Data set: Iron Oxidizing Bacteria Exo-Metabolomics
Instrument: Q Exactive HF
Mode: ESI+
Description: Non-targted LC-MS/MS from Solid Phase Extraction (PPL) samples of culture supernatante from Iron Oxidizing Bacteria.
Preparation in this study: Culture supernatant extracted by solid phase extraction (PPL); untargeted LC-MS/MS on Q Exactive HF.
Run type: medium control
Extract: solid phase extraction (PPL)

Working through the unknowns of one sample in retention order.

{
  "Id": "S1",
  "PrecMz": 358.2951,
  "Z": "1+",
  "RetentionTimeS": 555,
  "peak_list": {"57.0707": [11, "C4H9+"], "69.0705": [18, "C5H9+"], "72.0451": [7, "C3H6NO+"], "74.0970": [100, "C4H12N+"], "81.0707": 4, "86.0599": 3, "88.0763": [4, "C4H10NO+"], "95.0861": 3, "106.0869": [4, "C4H12NO2+"], "121.1018": 4, "149.0967": [4, "C10H13O+"], "153.8296": 3, "165.7988": 3, "184.1698": [11, "C11H22NO+"], "212.1642": 59, "230.1747": 8, "290.0348": 3, "303.3167": 4, "303.3513": 4, "310.3087": 3}
}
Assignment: Ion formula probably C20H40NO4+. Estimated probability 0.80.

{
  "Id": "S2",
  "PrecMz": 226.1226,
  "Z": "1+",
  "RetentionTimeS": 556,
  "peak_list": {"95.0494": 1, "105.0338": [57, "C7H5O+ benzoyl"], "134.0601": [15, "C8H8NO+ (loss of C7H8)"], "148.0756": [10, "C9H10NO+ (piece *C(=O)c1ccc(N(C)C)cc1)"], "211.0990": [38, "C14H13NO+•"], "226.1225": [100, "C15H16NO+ (precursor)"]}
}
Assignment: [M+H]+ of C15H15NO, probably [4-(dimethylamino)phenyl]-phenylmethanone, CN(C)c1ccc(C(=O)c2ccccc2)cc1. Estimated probability 0.72.
Possible structures for C15H15NO [M+H]+ (probability): [4-(dimethylamino)phenyl]-phenylmethanone, CN(C)c1ccc(C(=O)c2ccccc2)cc1, p=72%; something else, p=28%

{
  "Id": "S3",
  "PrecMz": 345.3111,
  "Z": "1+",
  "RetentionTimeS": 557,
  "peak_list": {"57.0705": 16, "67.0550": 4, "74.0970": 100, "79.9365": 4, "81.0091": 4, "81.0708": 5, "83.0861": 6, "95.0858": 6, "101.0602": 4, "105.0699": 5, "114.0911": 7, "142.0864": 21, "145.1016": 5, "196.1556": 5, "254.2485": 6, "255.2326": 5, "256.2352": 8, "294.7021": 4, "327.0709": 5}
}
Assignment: Candidate ion formulas, none certain: C19H41N2O3+ (63% of fragment height). The first would be C19H40N2O3 as [M+H]+. Assuming C19H41N2O3+: main product ions: 255.2326 C16H31O2+, 254.2485 C16H32NO+, 145.1016 C11H13+, 142.0864 C7H12NO2+, 114.0911 C6H12NO+, 105.0699 C8H9+, 101.0602 C5H9O2+, 95.0858 C7H11+, 83.0861 C6H11+, 81.0708 C6H9+, 74.0970 C4H12N+, 57.0705 C4H9+.

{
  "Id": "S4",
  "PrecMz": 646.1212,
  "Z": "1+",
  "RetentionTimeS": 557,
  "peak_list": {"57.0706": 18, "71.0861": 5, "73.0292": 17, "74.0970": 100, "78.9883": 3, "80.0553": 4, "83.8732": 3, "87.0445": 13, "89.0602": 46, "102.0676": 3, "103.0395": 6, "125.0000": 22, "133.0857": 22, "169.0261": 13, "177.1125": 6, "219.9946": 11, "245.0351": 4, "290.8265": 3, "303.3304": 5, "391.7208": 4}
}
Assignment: Small ions: 103.0395 C4H7O3+, 89.0602 C4H9O2+, 87.0445 C4H7O2+, 74.0970 C4H12N+, 71.0861 C5H11+.

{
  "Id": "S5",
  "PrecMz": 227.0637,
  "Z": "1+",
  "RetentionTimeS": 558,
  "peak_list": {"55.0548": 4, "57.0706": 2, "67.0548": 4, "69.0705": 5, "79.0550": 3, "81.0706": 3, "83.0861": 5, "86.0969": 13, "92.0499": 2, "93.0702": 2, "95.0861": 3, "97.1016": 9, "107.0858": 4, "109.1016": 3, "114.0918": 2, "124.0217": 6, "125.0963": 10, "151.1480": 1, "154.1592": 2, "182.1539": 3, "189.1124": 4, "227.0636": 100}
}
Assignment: Ion formula probably C13H11N2S+. The call may need more than this one scan.

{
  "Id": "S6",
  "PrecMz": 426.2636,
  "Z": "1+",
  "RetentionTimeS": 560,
  "peak_list": {"57.0706": [13, "C4H9+"], "67.0546": 3, "69.0704": 2, "74.0970": [100, "C4H12N+"], "89.0604": 3, "103.0392": 4, "158.9091": 3, "168.9148": 2, "217.1618": 11, "303.3419": 3}
}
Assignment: Ion formula probably C26H36NO4+. Estimated probability 0.83.

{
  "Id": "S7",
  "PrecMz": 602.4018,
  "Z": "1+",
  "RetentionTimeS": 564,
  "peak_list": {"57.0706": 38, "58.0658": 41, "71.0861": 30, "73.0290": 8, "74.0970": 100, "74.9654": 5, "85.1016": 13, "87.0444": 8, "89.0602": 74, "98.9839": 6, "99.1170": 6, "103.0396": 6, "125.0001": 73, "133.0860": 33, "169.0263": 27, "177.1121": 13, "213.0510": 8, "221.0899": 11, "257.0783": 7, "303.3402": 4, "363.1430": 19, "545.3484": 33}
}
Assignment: Candidate ion formulas, none certain: C28H61NO10P+ (81% of fragment height). Small ions: 133.0860 C6H13O3+, 103.0396 C4H7O3+, 99.1170 C7H15+, 89.0602 C4H9O2+, 87.0444 C4H7O2+, 85.1016 C6H13+, 74.0970 C4H12N+, 73.0290 C3H5O2+, 71.0861 C5H11+, 58.0658 C3H8N+.

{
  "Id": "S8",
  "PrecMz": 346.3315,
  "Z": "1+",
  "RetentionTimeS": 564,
  "peak_list": {"56.0502": [11, "C3H6N+"], "57.0706": [8, "C4H9+"], "58.0658": [9, "C3H8N+"], "60.0450": 2, "68.0500": 1, "71.0861": [4, "C5H11+"], "74.0606": [15, "C3H8NO+"], "74.0971": [2, "C4H12N+"], "85.1015": 2, "86.0604": [3, "C4H8NO+"], "88.0762": [24, "C4H10NO+"], "104.0708": 1, "118.0864": [8, "C5H12NO2+"], "122.0813": [12, "C4H12NO3+"], "220.1805": 2, "298.3103": 59, "328.3211": 4, "346.3313": [100, "C20H44NO3+ (precursor)"]}
}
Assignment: Composition C20H44NO3+; not identified further. Estimated probability 0.98.

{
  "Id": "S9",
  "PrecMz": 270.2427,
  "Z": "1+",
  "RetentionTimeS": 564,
  "peak_list": {"55.0548": [12, "C4H7+"], "57.0706": [71, "C4H9+"], "67.0547": [14, "C5H7+"], "69.0705": [33, "C5H9+"], "71.0498": [34, "C4H7O+"], "71.0861": [24, "C5H11+"], "72.0449": 11, "81.0705": [31, "C6H9+"], "83.0861": [26, "C6H11+"], "85.0654": [59, "C5H9O+"], "85.1015": [14, "C6H13+"], "95.0861": [45, "C7H11+"], "97.1016": [24, "C7H13+"], "109.1013": [34, "C8H13+"], "123.1169": [16, "C9H15+"], "135.1164": [10, "C10H15+"], "137.1325": [10, "C10H17+"], "189.1640": [10, "C14H21+ (loss of C2H11NO2)"], "196.1417": 31, "219.8459": 15, "243.1956": 15, "270.2441": [100, "C16H32NO2+ (precursor)"]}
}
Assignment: A weak lead: FA 16:2, C16H28O2, [M+NH4]+. Estimated probability 0.54.

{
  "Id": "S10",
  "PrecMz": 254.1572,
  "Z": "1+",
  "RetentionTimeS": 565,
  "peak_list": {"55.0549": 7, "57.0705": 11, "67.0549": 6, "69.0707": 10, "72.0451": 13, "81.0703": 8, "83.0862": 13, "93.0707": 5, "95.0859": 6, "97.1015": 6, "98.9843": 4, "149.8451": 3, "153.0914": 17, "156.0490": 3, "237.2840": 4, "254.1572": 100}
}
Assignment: Small ions: 97.1015 C7H13+, 95.0859 C7H11+, 93.0707 C7H9+, 83.0862 C6H11+, 81.0703 C6H9+, 67.0549 C5H7+, 57.0705 C4H9+.

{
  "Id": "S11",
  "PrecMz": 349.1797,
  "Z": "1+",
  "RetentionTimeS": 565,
  "peak_list": {"69.0703": [6, "C5H9+"], "91.0547": [9, "C7H7+"], "105.0703": [18, "C8H9+"], "117.0701": [5, "C9H9+"], "129.0701": [12, "C10H9+"], "131.0857": [65, "C10H11+"], "143.0856": [18, "C11H11+"], "145.0651": [5, "C10H9O+"], "145.1013": [18, "C11H13+"], "155.0857": [20, "C12H11+"], "159.0805": [100, "C11H11O+"], "171.0804": [47, "C12H11O+"], "173.0963": [8, "C12H13O+"], "213.0914": [6, "C14H13O2+"], "225.1278": [10, "C16H17O+"], "253.1236": [7, "C17H17O2+ (loss of C6H8O)"], "285.1629": 16, "295.1483": [4, "C23H19+ (loss of 3 H2O)"], "303.1752": [4, "C22H23O+ (loss of CH2O2)"], "313.1594": [16, "C23H21O+ (loss of 2 H2O)"], "331.1685": 17, "349.1827": [17, "C23H25O3+ (precursor)"]}
}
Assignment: Ion C23H25O3+, likely [M+H]+ of C23H24O3; structure open. Estimated probability 0.90.

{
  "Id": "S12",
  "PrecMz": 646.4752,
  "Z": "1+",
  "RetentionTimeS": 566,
  "peak_list": {"57.0706": [31, "C4H9+"], "58.0420": 4, "58.0658": 16, "71.0862": [13, "C5H11+"], "73.0291": [10, "C3H5O2+"], "74.0970": 100, "83.0861": [16, "C6H11+"], "85.1016": [12, "C6H13+"], "87.0446": [6, "C4H7O2+"], "89.0601": [34, "C4H9O2+"], "101.0966": [8, "C6H13O+"], "119.1069": [15, "C6H15O2+"], "124.9999": 37, "133.0862": [15, "C6H13O3+"], "143.1179": 23, "169.0261": 14, "177.1128": [4, "C8H17O4+"], "243.2066": 8, "257.0775": 6, "287.1965": 34, "407.1682": 4, "589.3721": 18}
}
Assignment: Ion formula probably C31H68NO12+. The call may need more than this one scan. Estimated probability 0.55.

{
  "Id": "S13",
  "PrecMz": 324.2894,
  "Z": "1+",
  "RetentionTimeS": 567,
  "peak_list": {"55.0549": [8, "C4H7+"], "67.0548": [19, "C5H7+"], "69.0705": [19, "C5H9+"], "71.0861": [27, "C5H11+"], "72.0450": [35, "C3H6NO+"], "74.0969": [20, "C4H12N+"], "79.0546": [8, "C6H7+"], "81.0705": [34, "C6H9+"], "93.0703": [14, "C7H9+"], "95.0860": [26, "C7H11+"], "99.0808": [26, "C6H11O+"], "107.0857": [9, "C8H11+"], "109.1014": [13, "C8H13+"], "121.1012": [17, "C9H13+"], "123.1169": [9, "C9H15+"], "147.1169": [15, "C11H15+"], "184.1695": [8, "C11H22NO+"], "212.1651": [8, "C12H22NO2+"], "226.2169": [8, "C14H28NO+ (loss of C6H10O)"], "261.2204": 10, "279.2322": [16, "C18H31O2+ (loss of C2H7N)"], "324.2896": [100, "C20H38NO2+ (precursor)"]}
}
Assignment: Ion C20H38NO2+, likely [M+H]+ of C20H37NO2; structure open. Estimated probability 0.80.

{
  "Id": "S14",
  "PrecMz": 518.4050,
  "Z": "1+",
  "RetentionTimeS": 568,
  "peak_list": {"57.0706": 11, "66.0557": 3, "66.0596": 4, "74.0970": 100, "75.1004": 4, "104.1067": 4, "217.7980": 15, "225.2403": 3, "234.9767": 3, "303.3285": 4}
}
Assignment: Candidate ion formulas, none certain: C28H56NO7+ (33% of fragment height). Small ions: 74.0970 C4H12N+.

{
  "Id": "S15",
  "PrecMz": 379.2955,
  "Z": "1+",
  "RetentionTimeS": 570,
  "peak_list": {"57.0705": [13, "C4H9+"], "69.0704": 3, "71.0862": [4, "C5H11+"], "72.0450": [30, "C3H6NO+"], "73.0483": 8, "74.0970": [100, "C4H12N+"], "81.0705": 2, "89.0605": 3, "95.0861": 3, "107.0857": 2, "147.1179": 2, "162.9218": 2, "233.1534": 5, "334.2285": 2}
}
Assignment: Ion formula probably C22H39N2O3+. The call may need more than this one scan. Estimated probability 0.57.

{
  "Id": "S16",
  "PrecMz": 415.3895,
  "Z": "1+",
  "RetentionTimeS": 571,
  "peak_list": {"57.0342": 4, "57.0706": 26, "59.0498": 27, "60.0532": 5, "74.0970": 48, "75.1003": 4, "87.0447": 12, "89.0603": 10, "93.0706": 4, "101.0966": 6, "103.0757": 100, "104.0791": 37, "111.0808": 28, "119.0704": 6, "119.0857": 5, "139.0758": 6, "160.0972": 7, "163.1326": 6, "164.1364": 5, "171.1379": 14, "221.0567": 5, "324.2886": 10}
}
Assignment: Small ions: 160.0972 C7H14NO3+, 139.0758 C8H11O2+, 119.0704 C5H11O3+, 111.0808 C7H11O+, 103.0757 C5H11O2+, 101.0966 C6H13O+, 89.0603 C4H9O2+, 87.0447 C4H7O2+, 74.0970 C4H12N+.

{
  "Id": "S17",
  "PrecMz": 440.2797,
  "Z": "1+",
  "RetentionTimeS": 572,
  "peak_list": {"57.0705": [16, "C4H9+"], "59.0498": [32, "C3H7O+"], "74.0970": [100, "C4H12N+"], "115.1118": [4, "C7H15O+"], "173.1536": 3, "220.1881": 3}
}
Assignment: Ion formula probably C27H38NO4+. Estimated probability 0.64.

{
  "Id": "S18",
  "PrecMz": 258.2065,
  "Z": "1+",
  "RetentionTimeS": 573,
  "peak_list": {"57.0706": [27, "C4H9+"], "58.0658": [100, "C3H8N+"], "62.0607": [17, "C2H8NO+"], "67.0547": 2, "69.0705": [4, "C5H9+"], "71.0861": [17, "C5H11+"], "76.0399": [39, "C2H6NO2+"], "76.0761": [9, "C3H10NO+"], "81.0704": [5, "C6H9+"], "83.0860": [7, "C6H11+"], "85.1016": [10, "C6H13+"], "95.0857": [10, "C7H11+"], "97.1017": 3, "109.1013": [6, "C8H13+"], "160.9952": 2, "217.0004": 16, "225.8860": 2, "240.2679": 8}
}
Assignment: [M+H]+ of C14H27NO3; probably N-Lauroylglycine, CCCCCCCCCCCC(=O)NCC(=O)O or a near isomer. Estimated probability 0.88.
Possible structures for C14H27NO3 [M+H]+ (probability): N-Lauroylglycine, CCCCCCCCCCCC(=O)NCC(=O)O, p=88%; something else, p=12%

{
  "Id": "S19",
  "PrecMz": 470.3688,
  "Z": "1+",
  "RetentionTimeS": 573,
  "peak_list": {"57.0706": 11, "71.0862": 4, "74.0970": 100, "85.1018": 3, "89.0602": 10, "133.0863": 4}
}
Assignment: Small ions: 89.0602 C4H9O2+, 74.0970 C4H12N+.

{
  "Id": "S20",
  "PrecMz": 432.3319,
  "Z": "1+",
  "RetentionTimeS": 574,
  "peak_list": {"57.0707": [11, "C4H9+"], "74.0970": [100, "C4H12N+"], "85.9198": 2, "89.0600": 16, "95.0859": 3, "133.0853": 5, "145.9962": 2, "149.0588": 2, "218.9352": 9, "303.3268": 3}
}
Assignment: Ion formula probably C23H46NO6+. Estimated probability 0.83.

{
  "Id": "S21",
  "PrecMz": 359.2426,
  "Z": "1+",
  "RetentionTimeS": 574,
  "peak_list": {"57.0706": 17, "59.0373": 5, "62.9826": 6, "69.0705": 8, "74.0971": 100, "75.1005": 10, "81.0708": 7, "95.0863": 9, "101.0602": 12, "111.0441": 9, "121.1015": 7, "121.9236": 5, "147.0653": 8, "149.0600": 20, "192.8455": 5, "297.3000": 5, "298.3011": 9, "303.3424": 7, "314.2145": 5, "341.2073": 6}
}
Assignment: Small ions: 121.1015 C9H13+, 111.0441 C6H7O2+, 101.0602 C5H9O2+, 74.0971 C4H12N+, 69.0705 C5H9+.

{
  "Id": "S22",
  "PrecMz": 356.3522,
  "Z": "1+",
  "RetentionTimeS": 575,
  "peak_list": {"55.0549": [3, "C4H7+"], "57.0706": [4, "C4H9+"], "69.0706": [5, "C5H9+"], "70.0658": [6, "C4H8N+"], "71.0861": 1, "74.0970": [28, "C4H12N+"], "81.0703": [1, "C6H9+"], "83.0861": [4, "C6H11+"], "88.0761": [12, "C4H10NO+"], "89.0851": 1, "91.0578": 1, "95.0857": 1, "97.1015": [1, "C7H13+"], "102.0920": [3, "C5H12NO+"], "106.0867": [9, "C4H12NO2+"], "127.1116": 1, "212.1641": 1, "217.1035": 2, "286.0096": 1, "312.3254": 1, "338.3414": 7, "356.3521": [100, "C22H46NO2+ (precursor)"]}
}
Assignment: Tentatively n-oleyldiethanolamine, CCCCCCCCC=CCCCCCCCCN(CCO)CCO or a related isomer (C22H45NO2, [M+H]+). Estimated probability 0.68.
Possible structures for C22H45NO2 [M+H]+ (probability): n-oleyldiethanolamine, CCCCCCCCC=CCCCCCCCCN(CCO)CCO, p=68%; something else, p=32%
